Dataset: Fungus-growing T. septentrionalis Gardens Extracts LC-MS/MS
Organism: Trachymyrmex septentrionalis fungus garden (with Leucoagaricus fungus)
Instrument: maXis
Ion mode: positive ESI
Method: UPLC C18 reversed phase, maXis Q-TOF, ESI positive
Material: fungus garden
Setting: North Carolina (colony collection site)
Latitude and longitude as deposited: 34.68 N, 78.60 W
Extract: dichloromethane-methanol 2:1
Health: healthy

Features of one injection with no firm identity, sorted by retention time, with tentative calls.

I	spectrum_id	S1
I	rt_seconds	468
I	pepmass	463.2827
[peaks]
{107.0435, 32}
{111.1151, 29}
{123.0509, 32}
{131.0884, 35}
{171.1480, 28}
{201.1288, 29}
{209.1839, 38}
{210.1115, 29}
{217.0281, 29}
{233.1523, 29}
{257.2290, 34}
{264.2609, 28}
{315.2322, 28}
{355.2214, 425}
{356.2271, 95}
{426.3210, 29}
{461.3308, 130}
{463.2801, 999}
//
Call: Ion formula probably C28H40NaO4+. This scan alone may not settle the call.

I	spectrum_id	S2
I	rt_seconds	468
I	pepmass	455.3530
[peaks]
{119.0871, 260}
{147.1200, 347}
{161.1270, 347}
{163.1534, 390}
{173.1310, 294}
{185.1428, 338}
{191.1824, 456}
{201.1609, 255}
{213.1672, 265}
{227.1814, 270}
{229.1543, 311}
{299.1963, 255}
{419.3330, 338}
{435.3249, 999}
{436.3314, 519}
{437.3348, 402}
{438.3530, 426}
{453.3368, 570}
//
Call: Composition C30H47O3+; not identified further. Some main peaks are unassigned, so the spectrum may be mixed.

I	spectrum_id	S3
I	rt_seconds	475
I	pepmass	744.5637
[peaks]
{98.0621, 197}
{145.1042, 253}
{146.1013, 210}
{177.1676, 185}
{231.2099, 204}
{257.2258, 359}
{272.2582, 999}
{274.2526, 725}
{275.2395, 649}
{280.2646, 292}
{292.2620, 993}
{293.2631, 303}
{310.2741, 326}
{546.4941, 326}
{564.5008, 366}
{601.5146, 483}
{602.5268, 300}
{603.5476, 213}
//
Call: Tentatively the lipid HexCer 35:2;O4 (C41H77NO10, [M+H]+).
Peak formulas, by exact mass: 231.2099 C17H27+; 257.2258 C19H29+; 272.2582 C16H34NO2+; 274.2526 C19H32N+; 280.2646 C18H34NO+; 292.2620 C19H34NO+; 310.2741 C19H36NO2+; 564.5008 C35H66NO4+; 602.5268 C39H70O4+•

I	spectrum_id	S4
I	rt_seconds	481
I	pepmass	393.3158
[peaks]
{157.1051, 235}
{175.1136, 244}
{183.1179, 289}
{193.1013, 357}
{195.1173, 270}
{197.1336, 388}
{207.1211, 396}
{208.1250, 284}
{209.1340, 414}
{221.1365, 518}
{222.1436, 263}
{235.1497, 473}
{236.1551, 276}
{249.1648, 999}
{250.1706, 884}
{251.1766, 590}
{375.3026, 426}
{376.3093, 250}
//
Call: Ion formula probably C28H41O+.
Peak formulas, by exact mass: 183.1179 C14H15+; 193.1013 C15H13+; 195.1173 C15H15+; 197.1336 C15H17+; 208.1250 C16H16+•; 209.1340 C16H17+; 235.1497 C18H19+; 236.1551 C18H20+•; 249.1648 C19H21+; 250.1706 C19H22+•; 375.3026 C28H39+ (H2O lost)

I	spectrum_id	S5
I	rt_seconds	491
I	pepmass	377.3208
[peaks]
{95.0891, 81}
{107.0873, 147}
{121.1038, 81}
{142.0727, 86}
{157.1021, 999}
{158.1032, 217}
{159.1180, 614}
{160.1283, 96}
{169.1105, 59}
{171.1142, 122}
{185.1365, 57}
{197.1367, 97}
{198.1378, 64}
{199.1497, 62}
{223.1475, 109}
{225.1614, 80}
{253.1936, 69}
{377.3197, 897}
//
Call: Ion formula probably C28H41+. This ion alone may not settle the call.
Peak formulas, by exact mass: 157.1021 C12H13+; 159.1180 C12H15+; 199.1497 C15H19+; 223.1475 C17H19+; 253.1936 C19H25+; 377.3197 C28H41+ (precursor)

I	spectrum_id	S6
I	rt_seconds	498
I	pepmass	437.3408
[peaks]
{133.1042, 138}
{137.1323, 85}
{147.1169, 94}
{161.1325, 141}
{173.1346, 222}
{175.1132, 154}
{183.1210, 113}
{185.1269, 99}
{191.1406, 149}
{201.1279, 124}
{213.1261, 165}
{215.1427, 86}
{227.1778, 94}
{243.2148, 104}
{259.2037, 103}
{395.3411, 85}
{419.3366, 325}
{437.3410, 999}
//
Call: Ion formula probably C30H45O2+.

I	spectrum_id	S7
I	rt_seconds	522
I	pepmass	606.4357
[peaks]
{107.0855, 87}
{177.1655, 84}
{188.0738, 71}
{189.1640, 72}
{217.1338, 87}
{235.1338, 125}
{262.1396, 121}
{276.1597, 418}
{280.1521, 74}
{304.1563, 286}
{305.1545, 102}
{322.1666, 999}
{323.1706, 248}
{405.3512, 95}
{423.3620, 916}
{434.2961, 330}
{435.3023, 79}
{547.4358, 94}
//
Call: Ion formula probably C35H60NO7+.
Peak formulas, by exact mass: 107.0855 C8H11+; 189.1640 C14H21+; 235.1338 C14H19O3+; 276.1597 C16H22NO3+; 304.1563 C17H22NO4+; 305.1545 C21H21O2+; 322.1666 C17H24NO5+; 423.3620 C30H47O+; 547.4358 C34H59O5+ (CHNO2 lost)

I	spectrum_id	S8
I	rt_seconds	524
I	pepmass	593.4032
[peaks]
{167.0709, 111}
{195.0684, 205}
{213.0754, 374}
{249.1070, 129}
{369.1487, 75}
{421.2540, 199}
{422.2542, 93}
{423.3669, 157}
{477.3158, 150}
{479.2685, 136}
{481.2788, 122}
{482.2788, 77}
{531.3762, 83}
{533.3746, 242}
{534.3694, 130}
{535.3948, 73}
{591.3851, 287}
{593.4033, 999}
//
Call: Composition C32H58NaO8+; not identified further. This scan alone may not settle the call.
